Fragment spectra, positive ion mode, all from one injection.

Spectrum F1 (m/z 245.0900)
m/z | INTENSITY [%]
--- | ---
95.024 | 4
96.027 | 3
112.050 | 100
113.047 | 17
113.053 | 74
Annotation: Mass differences fit C5H8O4 to 113.047. Low-mass fragments fit 112.050 C4H6N3O+. It comes off at 107 s.

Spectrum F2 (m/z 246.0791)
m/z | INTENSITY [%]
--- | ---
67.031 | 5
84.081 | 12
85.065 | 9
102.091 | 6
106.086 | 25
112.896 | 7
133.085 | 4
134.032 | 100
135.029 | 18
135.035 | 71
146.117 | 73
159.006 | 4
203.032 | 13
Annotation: Low-mass fragments fit 106.086 C4H12NO2+, 102.091 C5H12NO+, 85.065 C5H9O+, 84.081 C5H10N+. It comes off at 77 s.

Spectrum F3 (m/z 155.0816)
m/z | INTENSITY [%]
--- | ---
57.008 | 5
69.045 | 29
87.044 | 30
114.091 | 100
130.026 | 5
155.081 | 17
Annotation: Likely formula C7H10N2O2 ([M+H]+, ion C7H11N2O2+). Some main peaks are unassigned, so the spectrum may be mixed. It comes off at 90 s.

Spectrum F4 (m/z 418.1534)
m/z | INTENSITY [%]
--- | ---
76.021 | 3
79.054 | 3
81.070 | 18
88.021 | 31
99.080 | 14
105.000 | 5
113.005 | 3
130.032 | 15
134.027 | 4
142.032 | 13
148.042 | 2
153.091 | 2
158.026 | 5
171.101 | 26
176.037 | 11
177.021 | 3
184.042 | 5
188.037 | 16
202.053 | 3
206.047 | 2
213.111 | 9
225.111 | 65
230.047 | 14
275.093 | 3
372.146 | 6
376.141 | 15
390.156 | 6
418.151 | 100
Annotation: Low-mass fragments fit 99.080 C6H11O+, 81.070 C6H9+. It comes off at 37 s.

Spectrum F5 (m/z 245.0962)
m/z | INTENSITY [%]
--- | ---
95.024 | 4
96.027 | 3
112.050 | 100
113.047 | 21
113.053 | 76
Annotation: Mass differences fit C5H8O4 to 113.053. It comes off at 93 s.

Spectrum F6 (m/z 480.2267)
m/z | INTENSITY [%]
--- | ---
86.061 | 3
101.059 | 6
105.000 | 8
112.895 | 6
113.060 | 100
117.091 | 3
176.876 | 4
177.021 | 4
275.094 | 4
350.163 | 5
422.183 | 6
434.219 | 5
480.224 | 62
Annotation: Low-mass fragments fit 113.060 C6H9O2+, 101.059 C5H9O2+. It comes off at 38 s.

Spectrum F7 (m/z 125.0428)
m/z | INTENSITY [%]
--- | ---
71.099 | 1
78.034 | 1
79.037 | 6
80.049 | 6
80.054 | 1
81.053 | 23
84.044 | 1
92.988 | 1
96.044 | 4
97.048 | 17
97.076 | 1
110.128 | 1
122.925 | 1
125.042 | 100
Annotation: Ion formula C6H6NO2+; adduct and structure open. What was isolated is the M+1 isotope of that ion. It comes off at 55 s.

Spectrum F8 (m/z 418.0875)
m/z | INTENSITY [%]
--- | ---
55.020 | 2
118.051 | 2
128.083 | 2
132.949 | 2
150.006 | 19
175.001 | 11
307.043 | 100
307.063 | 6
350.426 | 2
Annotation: Ranked ion formulas (unconfirmed): C14H22NNaO10P+ (score 0.57, explains 63%). Top candidate: [M+Na]+ of C14H22NO10P. It comes off at 75 s.

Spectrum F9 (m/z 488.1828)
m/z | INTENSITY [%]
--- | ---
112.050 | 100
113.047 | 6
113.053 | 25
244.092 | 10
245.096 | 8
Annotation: Low-mass fragments fit 112.050 C4H6N3O+. Ranked ion formulas (unconfirmed): C22H31N3NaO6S+ (score 0.13, explains 79%). It comes off at 95 s.

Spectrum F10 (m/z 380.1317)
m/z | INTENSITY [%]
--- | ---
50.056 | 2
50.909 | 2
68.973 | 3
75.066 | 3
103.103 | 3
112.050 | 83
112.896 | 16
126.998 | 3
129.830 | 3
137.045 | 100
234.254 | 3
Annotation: Low-mass fragments fit 112.050 C4H6N3O+. Ranked ion formulas (unconfirmed): C14H18N7O6+ (score 0.40, explains 57%). It comes off at 94 s.

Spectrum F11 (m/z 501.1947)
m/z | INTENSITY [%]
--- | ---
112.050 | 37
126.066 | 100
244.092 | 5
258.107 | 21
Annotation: Low-mass fragments fit 126.066 C5H8N3O+, 112.050 C4H6N3O+. It comes off at 96 s.

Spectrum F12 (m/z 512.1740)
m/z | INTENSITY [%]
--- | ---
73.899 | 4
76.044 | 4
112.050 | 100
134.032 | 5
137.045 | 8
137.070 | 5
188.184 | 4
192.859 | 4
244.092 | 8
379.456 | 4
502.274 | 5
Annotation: Low-mass fragments fit 137.045 C5H5N4O+, 112.050 C4H6N3O+. It comes off at 105 s.

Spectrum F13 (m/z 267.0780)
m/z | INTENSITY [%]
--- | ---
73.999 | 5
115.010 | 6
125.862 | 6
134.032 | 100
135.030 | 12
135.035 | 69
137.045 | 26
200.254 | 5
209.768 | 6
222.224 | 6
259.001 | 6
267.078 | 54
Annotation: Mass differences fit C5H8O4 to 135.035. It comes off at 105 s.

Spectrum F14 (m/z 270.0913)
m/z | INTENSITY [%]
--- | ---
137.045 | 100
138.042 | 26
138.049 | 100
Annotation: Mass differences fit C5H8O4 to 138.049. It comes off at 74 s.

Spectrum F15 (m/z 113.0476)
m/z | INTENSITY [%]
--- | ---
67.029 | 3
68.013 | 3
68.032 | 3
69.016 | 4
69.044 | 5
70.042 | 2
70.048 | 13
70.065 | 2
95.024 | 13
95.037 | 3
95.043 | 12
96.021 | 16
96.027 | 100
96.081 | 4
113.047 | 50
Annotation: Mass differences fit NH3 to 96.021. It comes off at 76 s.

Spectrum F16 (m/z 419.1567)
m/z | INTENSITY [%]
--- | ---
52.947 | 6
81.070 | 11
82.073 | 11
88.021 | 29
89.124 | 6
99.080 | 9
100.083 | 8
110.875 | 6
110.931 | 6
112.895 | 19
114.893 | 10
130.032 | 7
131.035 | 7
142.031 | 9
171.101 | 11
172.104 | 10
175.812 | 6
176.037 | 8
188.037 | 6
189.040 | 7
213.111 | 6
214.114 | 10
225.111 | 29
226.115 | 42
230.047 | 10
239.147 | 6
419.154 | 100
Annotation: Low-mass fragments fit 81.070 C6H9+. It comes off at 38 s.

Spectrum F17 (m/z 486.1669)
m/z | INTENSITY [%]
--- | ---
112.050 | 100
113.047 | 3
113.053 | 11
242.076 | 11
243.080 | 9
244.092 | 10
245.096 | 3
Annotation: Low-mass fragments fit 112.050 C4H6N3O+. Ranked ion formulas (unconfirmed): C22H29N3NaO6S+ (score 0.21, explains 87%). It comes off at 100 s.

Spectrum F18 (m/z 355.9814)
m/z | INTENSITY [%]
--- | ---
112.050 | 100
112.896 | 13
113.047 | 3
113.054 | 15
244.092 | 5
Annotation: Low-mass fragments fit 112.050 C4H6N3O+. Ranked ion formulas (unconfirmed): C11H11BrN5O2S+ (score 0.23, explains 52%). It comes off at 107 s.

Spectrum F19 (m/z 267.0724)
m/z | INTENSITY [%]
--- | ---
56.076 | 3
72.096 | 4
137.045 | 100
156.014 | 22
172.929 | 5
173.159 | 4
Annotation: Best ion formula, uncertain: C10H11N4O5+. (p = 0.52). It comes off at 76 s.

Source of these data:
Instrument: Thermo Fusion
Method: positive ion mode
Material: metabolite standards
Run type: standard
Data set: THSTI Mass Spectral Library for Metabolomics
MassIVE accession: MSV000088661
